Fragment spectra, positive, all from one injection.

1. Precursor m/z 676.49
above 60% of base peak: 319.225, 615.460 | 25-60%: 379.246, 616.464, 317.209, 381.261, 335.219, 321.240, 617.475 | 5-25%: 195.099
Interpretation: No formula scored well. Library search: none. Observed at 8.1 min.

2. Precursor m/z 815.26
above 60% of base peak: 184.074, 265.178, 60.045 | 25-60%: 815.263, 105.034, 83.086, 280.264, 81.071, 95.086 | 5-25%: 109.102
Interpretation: By mass alone: 109.102 C8H13+, 95.086 C7H11+, 83.086 C6H11+, 81.071 C6H9+, 60.045 C2H6NO+. No formula scored well. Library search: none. Observed at 8.0 min.

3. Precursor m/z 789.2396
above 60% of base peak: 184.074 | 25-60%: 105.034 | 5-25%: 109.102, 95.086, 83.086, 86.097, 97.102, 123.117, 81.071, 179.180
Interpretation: By mass alone: 123.117 C9H15+, 109.102 C8H13+, 97.102 C7H13+, 95.086 C7H11+, 86.097 C5H12N+, 83.086 C6H11+, 81.071 C6H9+. No formula scored well. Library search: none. Observed at 7.9 min.

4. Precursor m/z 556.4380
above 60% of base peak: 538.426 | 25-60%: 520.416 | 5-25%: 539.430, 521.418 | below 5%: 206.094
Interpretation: No formula scored well. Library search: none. Observed at 8.1 min.

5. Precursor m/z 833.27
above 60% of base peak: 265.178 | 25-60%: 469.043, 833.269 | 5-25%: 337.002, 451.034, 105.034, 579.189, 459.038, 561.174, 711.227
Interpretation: No formula scored well. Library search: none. Observed at 7.9 min.

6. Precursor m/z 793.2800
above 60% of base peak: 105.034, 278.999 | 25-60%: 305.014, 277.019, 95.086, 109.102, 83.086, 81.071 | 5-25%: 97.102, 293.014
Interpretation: By mass alone: 109.102 C8H13+, 97.102 C7H13+, 95.086 C7H11+, 83.086 C6H11+, 81.071 C6H9+. No formula scored well. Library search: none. Observed at 8.1 min.

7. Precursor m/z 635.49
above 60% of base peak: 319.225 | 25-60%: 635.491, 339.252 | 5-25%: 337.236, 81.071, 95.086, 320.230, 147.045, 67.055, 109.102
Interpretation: By mass alone: 109.102 C8H13+, 95.086 C7H11+, 81.071 C6H9+, 67.055 C5H7+. No formula scored well. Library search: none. Observed at 7.9 min.

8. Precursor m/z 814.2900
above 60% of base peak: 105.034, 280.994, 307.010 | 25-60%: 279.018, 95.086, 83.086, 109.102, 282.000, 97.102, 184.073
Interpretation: By mass alone: 109.102 C8H13+, 97.102 C7H13+, 95.086 C7H11+, 83.086 C6H11+. No formula scored well. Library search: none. Observed at 7.9 min.

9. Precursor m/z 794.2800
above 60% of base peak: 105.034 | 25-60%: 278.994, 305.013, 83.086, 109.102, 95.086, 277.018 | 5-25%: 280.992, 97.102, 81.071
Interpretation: By mass alone: 109.102 C8H13+, 97.102 C7H13+, 95.086 C7H11+, 83.086 C6H11+, 81.071 C6H9+. No formula scored well. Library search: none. Observed at 8.0 min.

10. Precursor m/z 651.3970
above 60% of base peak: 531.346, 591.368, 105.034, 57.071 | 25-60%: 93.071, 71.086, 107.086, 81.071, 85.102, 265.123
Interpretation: By mass alone: 107.086 C8H11+, 93.071 C7H9+, 85.102 C6H13+, 81.071 C6H9+, 71.086 C5H11+, 57.071 C4H9+. No formula scored well. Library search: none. Observed at 8.1 min.

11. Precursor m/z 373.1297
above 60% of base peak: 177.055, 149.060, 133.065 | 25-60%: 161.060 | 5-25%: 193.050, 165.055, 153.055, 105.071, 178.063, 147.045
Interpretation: By mass alone: 153.055 C8H9O3+, 105.071 C8H9+. No formula scored well. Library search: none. Observed at 8.0 min.

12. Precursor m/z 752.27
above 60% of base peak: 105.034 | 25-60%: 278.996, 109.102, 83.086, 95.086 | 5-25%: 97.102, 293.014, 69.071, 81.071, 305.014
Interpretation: By mass alone: 109.102 C8H13+, 97.102 C7H13+, 95.086 C7H11+, 83.086 C6H11+, 81.071 C6H9+, 69.071 C5H9+. No formula scored well. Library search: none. Observed at 7.8 min.

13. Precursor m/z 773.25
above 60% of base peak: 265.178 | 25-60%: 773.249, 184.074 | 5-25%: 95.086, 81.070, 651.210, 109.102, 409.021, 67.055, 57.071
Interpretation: By mass alone: 109.102 C8H13+, 95.086 C7H11+, 81.070 C6H9+, 67.055 C5H7+, 57.071 C4H9+. No formula scored well. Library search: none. Observed at 7.9 min.

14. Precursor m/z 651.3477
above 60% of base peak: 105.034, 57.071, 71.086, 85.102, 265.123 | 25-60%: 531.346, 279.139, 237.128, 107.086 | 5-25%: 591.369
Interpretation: By mass alone: 107.086 C8H11+, 85.102 C6H13+, 71.086 C5H11+, 57.071 C4H9+. No formula scored well. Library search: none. Observed at 8.0 min.

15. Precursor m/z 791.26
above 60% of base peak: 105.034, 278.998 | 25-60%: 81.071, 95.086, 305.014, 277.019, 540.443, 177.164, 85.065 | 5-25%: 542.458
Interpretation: By mass alone: 95.086 C7H11+, 85.065 C5H9O+, 81.071 C6H9+. No formula scored well. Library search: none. Observed at 7.8 min.

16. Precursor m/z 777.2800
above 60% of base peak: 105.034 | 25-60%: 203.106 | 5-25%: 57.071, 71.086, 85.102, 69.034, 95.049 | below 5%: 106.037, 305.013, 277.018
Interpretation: By mass alone: 95.049 C6H7O+, 85.102 C6H13+, 71.086 C5H11+, 69.034 C4H5O+, 57.071 C4H9+. No formula scored well. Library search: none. Observed at 7.9 min.

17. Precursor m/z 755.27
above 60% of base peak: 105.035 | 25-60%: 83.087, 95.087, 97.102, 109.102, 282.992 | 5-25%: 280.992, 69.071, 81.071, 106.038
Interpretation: By mass alone: 109.102 C8H13+, 97.102 C7H13+. No formula scored well. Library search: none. Observed at 7.8 min.

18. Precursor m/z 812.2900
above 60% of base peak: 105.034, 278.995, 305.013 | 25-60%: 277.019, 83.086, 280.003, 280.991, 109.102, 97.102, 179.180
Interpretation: By mass alone: 109.102 C8H13+, 97.102 C7H13+, 83.086 C6H11+. No formula scored well. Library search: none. Observed at 7.9 min.

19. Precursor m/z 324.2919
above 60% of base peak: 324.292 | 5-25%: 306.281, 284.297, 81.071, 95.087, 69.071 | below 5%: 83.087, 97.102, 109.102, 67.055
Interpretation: By mass alone: 109.102 C8H13+, 95.087 C7H11+, 83.087 C6H11+. No formula scored well. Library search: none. Observed at 7.9 min.

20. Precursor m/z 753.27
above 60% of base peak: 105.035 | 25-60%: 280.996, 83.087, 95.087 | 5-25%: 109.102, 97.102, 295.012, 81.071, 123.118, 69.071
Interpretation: By mass alone: 123.118 C9H15+, 109.102 C8H13+, 81.071 C6H9+. No formula scored well. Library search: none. Observed at 7.9 min.

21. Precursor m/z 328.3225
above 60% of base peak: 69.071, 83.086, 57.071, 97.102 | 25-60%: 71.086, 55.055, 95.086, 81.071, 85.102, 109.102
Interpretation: By mass alone: 109.102 C8H13+, 97.102 C7H13+, 95.086 C7H11+, 85.102 C6H13+, 83.086 C6H11+, 81.071 C6H9+, 71.086 C5H11+, 69.071 C5H9+, 57.071 C4H9+, 55.055 C4H7+. No formula scored well. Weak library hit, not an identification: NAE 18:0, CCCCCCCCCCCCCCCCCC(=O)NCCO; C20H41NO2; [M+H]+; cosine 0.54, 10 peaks. Observed at 8.1 min.

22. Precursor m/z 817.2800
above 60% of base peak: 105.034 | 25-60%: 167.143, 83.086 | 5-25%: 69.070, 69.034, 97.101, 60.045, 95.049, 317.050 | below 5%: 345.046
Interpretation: By mass alone: 97.101 C7H13+, 95.049 C6H7O+, 83.086 C6H11+, 69.070 C5H9+, 69.034 C4H5O+, 60.045 C2H6NO+. No formula scored well. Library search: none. Observed at 8.0 min.

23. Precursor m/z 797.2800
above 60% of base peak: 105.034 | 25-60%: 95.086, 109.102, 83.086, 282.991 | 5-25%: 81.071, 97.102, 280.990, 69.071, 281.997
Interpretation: By mass alone: 109.102 C8H13+, 97.102 C7H13+, 95.086 C7H11+, 83.086 C6H11+, 81.071 C6H9+, 69.071 C5H9+. No formula scored well. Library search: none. Observed at 8.0 min.

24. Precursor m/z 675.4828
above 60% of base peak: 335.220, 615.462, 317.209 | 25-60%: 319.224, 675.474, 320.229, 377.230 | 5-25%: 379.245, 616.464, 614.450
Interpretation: No formula scored well. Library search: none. Observed at 7.8 min.

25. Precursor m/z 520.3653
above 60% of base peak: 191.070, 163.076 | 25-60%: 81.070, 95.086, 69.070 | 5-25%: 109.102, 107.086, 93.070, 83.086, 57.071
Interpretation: By mass alone: 109.102 C8H13+, 107.086 C8H11+, 95.086 C7H11+, 93.070 C7H9+, 83.086 C6H11+, 81.070 C6H9+, 69.070 C5H9+, 57.071 C4H9+. No formula scored well. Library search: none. Observed at 8.1 min.

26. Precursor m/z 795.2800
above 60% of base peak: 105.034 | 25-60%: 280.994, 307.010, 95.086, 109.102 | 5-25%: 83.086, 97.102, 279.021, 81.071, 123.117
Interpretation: By mass alone: 123.117 C9H15+, 109.102 C8H13+, 97.102 C7H13+, 95.086 C7H11+, 83.086 C6H11+, 81.071 C6H9+. No formula scored well. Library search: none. Observed at 8.0 min.

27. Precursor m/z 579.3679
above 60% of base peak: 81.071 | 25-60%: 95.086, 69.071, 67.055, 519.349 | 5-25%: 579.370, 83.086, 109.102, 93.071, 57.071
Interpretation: By mass alone: 109.102 C8H13+, 95.086 C7H11+, 93.071 C7H9+, 83.086 C6H11+, 81.071 C6H9+, 69.071 C5H9+, 67.055 C5H7+, 57.071 C4H9+. No formula scored well. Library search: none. Observed at 8.1 min.

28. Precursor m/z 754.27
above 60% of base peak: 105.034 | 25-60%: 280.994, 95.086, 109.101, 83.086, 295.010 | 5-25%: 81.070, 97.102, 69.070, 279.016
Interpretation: By mass alone: 109.101 C8H13+, 97.102 C7H13+, 95.086 C7H11+, 83.086 C6H11+, 81.070 C6H9+, 69.070 C5H9+. No formula scored well. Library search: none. Observed at 7.9 min.

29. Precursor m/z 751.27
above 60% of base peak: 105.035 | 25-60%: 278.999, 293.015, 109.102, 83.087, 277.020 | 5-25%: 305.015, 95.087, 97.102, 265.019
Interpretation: By mass alone: 109.102 C8H13+, 97.102 C7H13+, 95.087 C7H11+, 83.087 C6H11+. No formula scored well. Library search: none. Observed at 7.9 min.

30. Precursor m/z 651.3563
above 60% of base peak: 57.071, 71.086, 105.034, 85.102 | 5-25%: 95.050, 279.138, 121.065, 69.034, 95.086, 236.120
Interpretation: By mass alone: 121.065 C8H9O+, 95.086 C7H11+, 95.050 C6H7O+, 85.102 C6H13+, 71.086 C5H11+, 69.034 C4H5O+, 57.071 C4H9+. No formula scored well. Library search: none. Observed at 7.8 min.

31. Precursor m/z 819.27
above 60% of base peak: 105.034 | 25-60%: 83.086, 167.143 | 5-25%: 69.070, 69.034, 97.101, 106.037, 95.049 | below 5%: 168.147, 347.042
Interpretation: By mass alone: 97.101 C7H13+, 95.049 C6H7O+, 83.086 C6H11+, 69.070 C5H9+, 69.034 C4H5O+. No formula scored well. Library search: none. Observed at 8.0 min.

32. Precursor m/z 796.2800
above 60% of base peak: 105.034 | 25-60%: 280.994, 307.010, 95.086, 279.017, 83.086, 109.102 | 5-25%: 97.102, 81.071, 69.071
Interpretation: By mass alone: 109.102 C8H13+, 97.102 C7H13+, 95.086 C7H11+, 83.086 C6H11+, 81.071 C6H9+, 69.071 C5H9+. No formula scored well. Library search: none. Observed at 8.0 min.

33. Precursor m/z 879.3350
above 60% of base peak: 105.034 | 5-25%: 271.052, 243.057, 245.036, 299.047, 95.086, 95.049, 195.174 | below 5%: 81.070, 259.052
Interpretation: By mass alone: 95.086 C7H11+, 95.049 C6H7O+. No formula scored well. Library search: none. Observed at 7.9 min.

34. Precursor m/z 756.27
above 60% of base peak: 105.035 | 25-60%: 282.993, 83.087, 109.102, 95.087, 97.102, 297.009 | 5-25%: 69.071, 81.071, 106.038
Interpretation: By mass alone: 109.102 C8H13+, 97.102 C7H13+, 95.087 C7H11+. No formula scored well. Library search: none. Observed at 7.9 min.

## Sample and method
Sample origin: Euphorbiaceae
MS platform: Q-Exactive Plus
Preparation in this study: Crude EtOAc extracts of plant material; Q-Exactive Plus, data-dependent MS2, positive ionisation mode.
Setting: New Caledonia
Material: plant crude extract
Extract: ethyl acetate
Method: Q-Exactive Plus, ddMS2, positive mode
Title: New Caledonian Euphorbiaceae part1
